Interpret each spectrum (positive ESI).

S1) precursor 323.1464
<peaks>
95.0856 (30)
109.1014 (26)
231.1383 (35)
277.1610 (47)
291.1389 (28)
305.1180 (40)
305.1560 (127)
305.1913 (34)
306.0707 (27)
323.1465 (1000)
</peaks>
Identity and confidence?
Likely formula C15H24O6 ([M+Na]+, ion C15H24NaO6+). Elutes at 1095 s.

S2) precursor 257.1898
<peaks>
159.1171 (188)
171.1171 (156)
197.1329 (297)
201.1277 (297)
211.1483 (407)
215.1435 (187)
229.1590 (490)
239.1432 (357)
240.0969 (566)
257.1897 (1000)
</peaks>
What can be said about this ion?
Composition C18H25O+; not identified further. Confidence 0.99. Elutes at 1096 s.
Peak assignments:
257.1897 precursor
229.1590 C16H21O+ loss of C2H4
215.1435 C15H19O+ loss of C3H6
211.1483 C16H19+ loss of C2H6O
201.1277 C14H17O+ loss of C4H8
197.1329 C15H17+ loss of C3H8O
171.1171 C13H15+ loss of C5H10O
159.1171 C12H15+ loss of C6H10O

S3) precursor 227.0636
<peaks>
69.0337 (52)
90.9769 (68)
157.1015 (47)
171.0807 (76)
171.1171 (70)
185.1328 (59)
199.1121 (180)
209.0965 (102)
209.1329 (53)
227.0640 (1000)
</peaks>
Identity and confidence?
By mass alone: 69.0337 C4H5O+. Elutes at 1099 s.

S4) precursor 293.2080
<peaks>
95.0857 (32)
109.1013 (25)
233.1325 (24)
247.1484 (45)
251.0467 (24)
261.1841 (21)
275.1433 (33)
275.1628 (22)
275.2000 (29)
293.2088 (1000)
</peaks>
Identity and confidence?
Tentative composition C16H30NaO3+. Another ion of the same compound would help confirm this. Elutes at 1118 s.

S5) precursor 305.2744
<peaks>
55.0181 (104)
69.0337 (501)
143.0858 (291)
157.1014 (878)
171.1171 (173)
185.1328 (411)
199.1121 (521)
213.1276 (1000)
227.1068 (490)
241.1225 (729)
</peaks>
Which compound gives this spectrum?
By mass alone: 69.0337 C4H5O+, 55.0181 C3H3O+. Elutes at 1128 s.

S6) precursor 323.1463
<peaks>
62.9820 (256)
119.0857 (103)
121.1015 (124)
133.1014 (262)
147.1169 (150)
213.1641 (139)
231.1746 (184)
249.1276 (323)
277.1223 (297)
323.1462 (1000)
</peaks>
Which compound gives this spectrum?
Tentative composition C15H24NaO6+. The call may need more than this one scan. Elutes at 1144 s.

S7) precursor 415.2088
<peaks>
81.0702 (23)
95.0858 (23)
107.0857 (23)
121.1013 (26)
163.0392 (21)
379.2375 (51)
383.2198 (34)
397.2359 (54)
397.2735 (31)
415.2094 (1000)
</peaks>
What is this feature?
Tentative composition C22H32NaO6+. Elutes at 1151 s.

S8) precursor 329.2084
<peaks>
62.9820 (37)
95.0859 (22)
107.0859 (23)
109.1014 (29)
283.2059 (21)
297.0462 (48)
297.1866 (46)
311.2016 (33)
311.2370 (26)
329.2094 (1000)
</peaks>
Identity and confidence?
Tentative composition C19H30NaO3+. Another ion of the same compound would help confirm this. Confidence 0.88. Elutes at 1166 s.
Peak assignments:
329.2094 precursor
109.1014 C8H13+
107.0859 C8H11+
95.0859 C7H11+

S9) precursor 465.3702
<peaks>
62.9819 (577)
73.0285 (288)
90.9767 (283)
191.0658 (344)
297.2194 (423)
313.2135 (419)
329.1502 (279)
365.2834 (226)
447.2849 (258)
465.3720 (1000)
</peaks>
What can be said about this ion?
By mass alone: 73.0285 C3H5O2+. Elutes at 1205 s.

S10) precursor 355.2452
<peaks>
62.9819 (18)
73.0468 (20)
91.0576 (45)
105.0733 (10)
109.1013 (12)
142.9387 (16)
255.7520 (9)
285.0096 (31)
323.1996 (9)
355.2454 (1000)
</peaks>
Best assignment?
Tentative composition C18H36NaO5+. Another ion of the same compound would help confirm this. Elutes at 1213 s.

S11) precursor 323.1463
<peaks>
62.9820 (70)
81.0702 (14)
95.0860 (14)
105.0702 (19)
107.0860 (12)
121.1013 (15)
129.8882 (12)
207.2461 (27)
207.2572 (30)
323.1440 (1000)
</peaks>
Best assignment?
By mass alone: 121.1013 C9H13+, 107.0860 C8H11+, 105.0702 C8H9+, 95.0860 C7H11+, 81.0702 C6H9+. Elutes at 1225 s.

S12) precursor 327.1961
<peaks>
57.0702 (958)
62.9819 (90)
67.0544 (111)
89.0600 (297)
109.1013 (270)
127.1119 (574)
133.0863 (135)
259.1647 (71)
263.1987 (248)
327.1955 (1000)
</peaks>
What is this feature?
By mass alone: 133.0863 C6H13O3+, 127.1119 C8H15O+, 109.1013 C8H13+, 89.0600 C4H9O2+, 67.0544 C5H7+, 57.0702 C4H9+. Possible markers: 89.0600 (polyethylene glycol unit). Elutes at 1228 s.

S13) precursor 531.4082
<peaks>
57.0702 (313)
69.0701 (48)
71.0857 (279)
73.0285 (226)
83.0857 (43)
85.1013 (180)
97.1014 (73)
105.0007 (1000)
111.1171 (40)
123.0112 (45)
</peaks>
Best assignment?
[M+H]+ of C30H58O5S; probably CCCCCCCCCCCCOC(=O)CCSCCC(=O)OCCCCCCC(O)CCCCC or a near isomer. Likely class: Carboxylic acids and derivatives. Confidence 0.87. Elutes at 1228 s.
Peak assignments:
123.0112 C3H7O3S+
105.0007 C3H5O2S+
97.1014 C7H13+
85.1013 C6H13+
83.0857 C6H11+
73.0285 C3H5O2+
71.0857 C5H11+
69.0701 C5H9+
57.0702 C4H9+
Ranked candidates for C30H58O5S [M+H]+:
Didodecyl 3,3'-sulphinylbispropionate, CCCCCCCCCCCCOC(=O)CC[S+]([O-])CCC(=O)OCCCCCCCCCCCC: 0.30
CCCCCCCCCCCCOC(=O)CCSCCC(=O)OCCCCCCC(O)CCCCC: 0.05
CCCCCCCCCCCCOC(=O)CCSCC(O)C(=O)OCCCCCCCCCCCC: 0.04
CC(C)CCCCCCCCCOC(=O)CC[S+]([O-])CCC(=O)OCCCCCCCCCC(C)C (in silico): 0.03
CCCCCCCCCCCCOC(=O)CCSCCC(=O)OCCCCCCCCCCCCO (in silico): 0.03
other: 0.55

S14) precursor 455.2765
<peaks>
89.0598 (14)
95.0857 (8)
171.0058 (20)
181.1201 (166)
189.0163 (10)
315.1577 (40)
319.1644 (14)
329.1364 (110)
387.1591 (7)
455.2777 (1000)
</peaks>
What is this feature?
Tentative composition C26H40NaO5+. Confidence 0.79. Elutes at 1239 s.
Peak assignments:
455.2777 precursor
329.1364 C17H22NaO5+
315.1577 C17H24NaO4+
189.0163 C8H6NaO4+
181.1201 C9H18NaO2+
95.0857 C7H11+

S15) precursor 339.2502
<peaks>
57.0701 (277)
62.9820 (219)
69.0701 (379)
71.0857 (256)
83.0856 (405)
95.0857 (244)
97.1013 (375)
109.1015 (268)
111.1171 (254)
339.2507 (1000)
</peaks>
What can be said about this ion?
Tentative composition C18H36NaO4+. Confidence 0.78. Elutes at 1258 s.
Peak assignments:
339.2507 precursor
111.1171 C8H15+
109.1015 C8H13+
97.1013 C7H13+
95.0857 C7H11+
83.0856 C6H11+
71.0857 C5H11+
69.0701 C5H9+
57.0701 C4H9+

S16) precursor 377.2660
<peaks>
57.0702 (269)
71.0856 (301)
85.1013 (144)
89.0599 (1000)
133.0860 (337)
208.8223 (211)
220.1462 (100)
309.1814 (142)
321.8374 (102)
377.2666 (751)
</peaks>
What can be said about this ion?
By mass alone: 133.0860 C6H13O3+, 89.0599 C4H9O2+, 85.1013 C6H13+, 71.0856 C5H11+, 57.0702 C4H9+. Possible markers: 133.0860 (polyethylene glycol unit), 89.0599 (polyethylene glycol unit). Elutes at 1267 s.

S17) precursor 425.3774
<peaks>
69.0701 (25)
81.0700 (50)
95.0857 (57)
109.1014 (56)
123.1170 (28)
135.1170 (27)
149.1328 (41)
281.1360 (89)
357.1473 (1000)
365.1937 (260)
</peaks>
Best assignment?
By mass alone: 109.1014 C8H13+, 95.0857 C7H11+, 81.0700 C6H9+. Elutes at 1336 s.

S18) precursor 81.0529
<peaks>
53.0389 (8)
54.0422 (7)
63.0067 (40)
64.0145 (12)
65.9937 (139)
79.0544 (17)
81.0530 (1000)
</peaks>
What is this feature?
No confident match or formula. Elutes at 1338 s.

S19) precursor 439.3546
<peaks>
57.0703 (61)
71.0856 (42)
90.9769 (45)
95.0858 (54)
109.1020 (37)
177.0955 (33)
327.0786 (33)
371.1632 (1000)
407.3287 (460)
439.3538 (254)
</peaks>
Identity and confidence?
Losses from the precursor: CH4O to 407.3287. By mass alone: 95.0858 C7H11+, 57.0703 C4H9+. Elutes at 1447 s.

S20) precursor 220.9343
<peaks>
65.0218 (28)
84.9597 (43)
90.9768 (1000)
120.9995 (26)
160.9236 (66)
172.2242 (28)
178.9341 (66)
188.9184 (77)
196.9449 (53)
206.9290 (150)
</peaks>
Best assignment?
Likely inorganic or metal-containing ion. Confidence 0.65. Elutes at 1490 s.

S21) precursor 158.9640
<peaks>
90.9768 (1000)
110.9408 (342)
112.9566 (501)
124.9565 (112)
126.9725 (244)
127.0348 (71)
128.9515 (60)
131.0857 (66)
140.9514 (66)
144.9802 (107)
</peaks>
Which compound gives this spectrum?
Likely inorganic or metal-containing ion. Confidence 0.80. Elutes at 1490 s.

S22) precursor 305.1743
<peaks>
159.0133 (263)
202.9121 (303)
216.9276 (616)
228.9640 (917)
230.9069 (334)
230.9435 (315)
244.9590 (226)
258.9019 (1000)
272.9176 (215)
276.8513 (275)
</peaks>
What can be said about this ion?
Unknown. Elutes at 1525 s.

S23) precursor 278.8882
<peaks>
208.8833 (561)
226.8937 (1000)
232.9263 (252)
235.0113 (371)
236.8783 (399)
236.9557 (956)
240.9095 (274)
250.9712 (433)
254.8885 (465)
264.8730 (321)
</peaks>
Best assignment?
Likely inorganic or metal-containing ion. Confidence 0.80. Elutes at 1532 s.

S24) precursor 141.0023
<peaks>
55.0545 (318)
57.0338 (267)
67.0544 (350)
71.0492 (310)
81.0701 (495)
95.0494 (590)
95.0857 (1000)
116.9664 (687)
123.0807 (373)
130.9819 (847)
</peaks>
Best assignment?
Not annotated. Elutes at 1569 s.

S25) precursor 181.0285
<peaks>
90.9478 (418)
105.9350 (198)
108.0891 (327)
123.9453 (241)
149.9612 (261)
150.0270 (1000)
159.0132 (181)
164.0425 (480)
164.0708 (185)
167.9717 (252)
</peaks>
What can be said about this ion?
Likely iron adduct ion: FeC6H14ONa+. Confidence 0.89. Elutes at 1743 s.

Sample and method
Acquired on: Q Exactive HF
Sample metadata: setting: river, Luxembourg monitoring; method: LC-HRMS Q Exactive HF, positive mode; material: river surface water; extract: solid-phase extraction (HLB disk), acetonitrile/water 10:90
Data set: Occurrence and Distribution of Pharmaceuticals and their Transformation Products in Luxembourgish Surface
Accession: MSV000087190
